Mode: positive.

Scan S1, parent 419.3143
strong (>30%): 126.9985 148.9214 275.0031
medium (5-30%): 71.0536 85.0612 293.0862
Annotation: The ion is C26H43O4+. This scan alone may not settle the call. Much of the strong signal is not assigned to this ion. Elutes at 864 s.

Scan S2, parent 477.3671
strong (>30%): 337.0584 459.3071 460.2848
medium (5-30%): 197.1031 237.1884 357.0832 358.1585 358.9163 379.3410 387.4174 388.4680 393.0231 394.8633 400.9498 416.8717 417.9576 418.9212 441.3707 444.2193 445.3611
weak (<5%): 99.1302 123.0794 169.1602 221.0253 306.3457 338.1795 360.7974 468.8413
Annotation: Tentative composition C28H49N2O4+. This scan alone may not settle the call. Much of the strong signal is not assigned to this ion. Elutes at 865 s.

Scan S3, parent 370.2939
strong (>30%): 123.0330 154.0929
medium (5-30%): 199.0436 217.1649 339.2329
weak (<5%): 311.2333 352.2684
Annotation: Tentative composition C21H40NO4+. This scan alone may not settle the call. Much of the strong signal is not assigned to this ion. Elutes at 868 s.

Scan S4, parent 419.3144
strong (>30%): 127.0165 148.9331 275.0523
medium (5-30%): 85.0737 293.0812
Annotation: Tentative composition C26H43O4+. This scan alone may not settle the call. Much of the strong signal is not assigned to this ion. Elutes at 873 s.

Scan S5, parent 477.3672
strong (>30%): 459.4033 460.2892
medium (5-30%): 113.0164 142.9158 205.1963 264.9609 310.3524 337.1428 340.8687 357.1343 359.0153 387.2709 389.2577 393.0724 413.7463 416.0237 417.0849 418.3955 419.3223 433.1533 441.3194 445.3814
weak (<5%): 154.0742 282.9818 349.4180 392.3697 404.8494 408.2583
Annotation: Tentative composition C28H49N2O4+. This scan alone may not settle the call. Much of the strong signal is not assigned to this ion. Elutes at 875 s.

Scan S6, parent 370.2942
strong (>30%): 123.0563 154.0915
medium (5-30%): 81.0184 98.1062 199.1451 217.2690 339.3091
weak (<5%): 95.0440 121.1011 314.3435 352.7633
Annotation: Tentative composition C21H40NO4+. This scan alone may not settle the call. Much of the strong signal is not assigned to this ion. Elutes at 878 s.

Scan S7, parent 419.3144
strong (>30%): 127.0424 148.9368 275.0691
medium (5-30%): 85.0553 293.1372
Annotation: Tentative composition C26H43O4+. Much of the strong signal is not assigned to this ion. Elutes at 883 s.

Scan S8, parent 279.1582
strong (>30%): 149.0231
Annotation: Likely formula C16H22O4 ([M+H]+, ion C16H23O4+). (p = 0.97). Elutes at 883 s.
Possible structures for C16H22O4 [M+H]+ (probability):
  Dibutyl phthalate, CCCCOC(=O)c1ccccc1C(=O)OCCCC: 0.30
  Diisobutyl phthalate, CC(C)COC(=O)c1ccccc1C(=O)OCC(C)C: 0.11
  MEHP, CCCCC(CC)COC(=O)c1ccccc1C(=O)O: 0.07
  Octyl hydrogen phthalate, CCCCCCCCOC(=O)c1ccccc1C(=O)O: 0.05
  not listed: 0.47

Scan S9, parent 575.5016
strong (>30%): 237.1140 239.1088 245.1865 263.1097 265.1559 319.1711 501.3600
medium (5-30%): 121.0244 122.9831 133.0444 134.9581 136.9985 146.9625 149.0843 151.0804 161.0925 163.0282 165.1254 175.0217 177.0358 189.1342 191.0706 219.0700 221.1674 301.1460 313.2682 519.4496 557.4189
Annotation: The ion is C37H67O4+. This scan alone may not settle the call. Much of the strong signal is not assigned to this ion. Elutes at 885 s.

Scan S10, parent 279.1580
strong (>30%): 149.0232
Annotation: Likely formula C16H22O4 ([M+H]+, ion C16H23O4+). Class: Benzene and substituted derivatives. (p = 0.81). Elutes at 893 s.
Possible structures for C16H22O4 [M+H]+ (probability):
  Dibutyl phthalate, CCCCOC(=O)c1ccccc1C(=O)OCCCC: 0.27
  Diisobutyl phthalate, CC(C)COC(=O)c1ccccc1C(=O)OCC(C)C: 0.05
  Octyl hydrogen phthalate, CCCCCCCCOC(=O)c1ccccc1C(=O)O: 0.05
  not listed: 0.63

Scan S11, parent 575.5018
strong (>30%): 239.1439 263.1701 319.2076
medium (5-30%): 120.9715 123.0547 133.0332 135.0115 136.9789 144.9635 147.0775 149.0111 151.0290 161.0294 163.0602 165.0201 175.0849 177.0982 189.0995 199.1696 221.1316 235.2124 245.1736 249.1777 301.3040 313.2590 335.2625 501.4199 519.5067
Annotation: The ion is C37H67O4+. This scan alone may not settle the call. Much of the strong signal is not assigned to this ion. Elutes at 896 s.

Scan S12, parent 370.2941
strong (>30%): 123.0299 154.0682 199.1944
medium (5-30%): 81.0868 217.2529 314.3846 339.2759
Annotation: Tentative composition C21H40NO4+. This scan alone may not settle the call. Elutes at 897 s.

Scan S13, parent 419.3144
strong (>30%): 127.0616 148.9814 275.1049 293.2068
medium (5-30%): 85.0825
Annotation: Tentative composition C26H43O4+. This scan alone may not settle the call. Much of the strong signal is not assigned to this ion. Elutes at 905 s.

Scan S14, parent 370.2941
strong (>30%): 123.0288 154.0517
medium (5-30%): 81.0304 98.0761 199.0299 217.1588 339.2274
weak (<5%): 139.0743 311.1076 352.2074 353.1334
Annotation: Tentative composition C21H40NO4+. This scan alone may not settle the call. Much of the strong signal is not assigned to this ion. Elutes at 907 s.

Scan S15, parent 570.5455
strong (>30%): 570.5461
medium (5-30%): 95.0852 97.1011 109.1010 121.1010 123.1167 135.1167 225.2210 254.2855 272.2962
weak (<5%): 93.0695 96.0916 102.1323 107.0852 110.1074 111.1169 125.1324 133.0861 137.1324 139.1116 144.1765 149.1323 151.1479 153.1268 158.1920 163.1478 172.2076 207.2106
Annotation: Small ions: 149.1323 C11H17+, 135.1167 C10H15+, 123.1167 C9H15+, 121.1010 C9H13+, 111.1169 C8H15+, 109.1010 C8H13+, 97.1011 C7H13+, 95.0852 C7H11+. No confident formula. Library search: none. Elutes at 910 s.

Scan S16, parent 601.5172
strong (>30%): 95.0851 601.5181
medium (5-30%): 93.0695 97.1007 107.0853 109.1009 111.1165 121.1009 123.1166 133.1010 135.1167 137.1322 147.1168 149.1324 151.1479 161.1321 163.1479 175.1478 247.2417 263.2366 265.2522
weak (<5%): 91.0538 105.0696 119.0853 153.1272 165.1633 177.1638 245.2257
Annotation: Likely formula C39H70O5 ([M+H-H2O]+, ion C39H69O4+). (p = 0.84). Elutes at 912 s.

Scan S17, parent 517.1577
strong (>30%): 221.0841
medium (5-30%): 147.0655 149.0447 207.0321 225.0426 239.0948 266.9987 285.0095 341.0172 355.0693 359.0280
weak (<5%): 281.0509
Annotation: Likely siloxane background ion. (p = 0.95). Elutes at 914 s.

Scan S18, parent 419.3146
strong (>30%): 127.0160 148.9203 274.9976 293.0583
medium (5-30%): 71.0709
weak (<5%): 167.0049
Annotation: The ion is C26H43O4+. This scan alone may not settle the call. Much of the strong signal is not assigned to this ion. Elutes at 918 s.

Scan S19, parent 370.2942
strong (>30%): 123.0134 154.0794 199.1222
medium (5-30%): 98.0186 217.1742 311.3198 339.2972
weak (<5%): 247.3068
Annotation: Tentative composition C21H40NO4+. This scan alone may not settle the call. Much of the strong signal is not assigned to this ion. Elutes at 919 s.

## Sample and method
Acquired on: LTQ Velos ETD
Sample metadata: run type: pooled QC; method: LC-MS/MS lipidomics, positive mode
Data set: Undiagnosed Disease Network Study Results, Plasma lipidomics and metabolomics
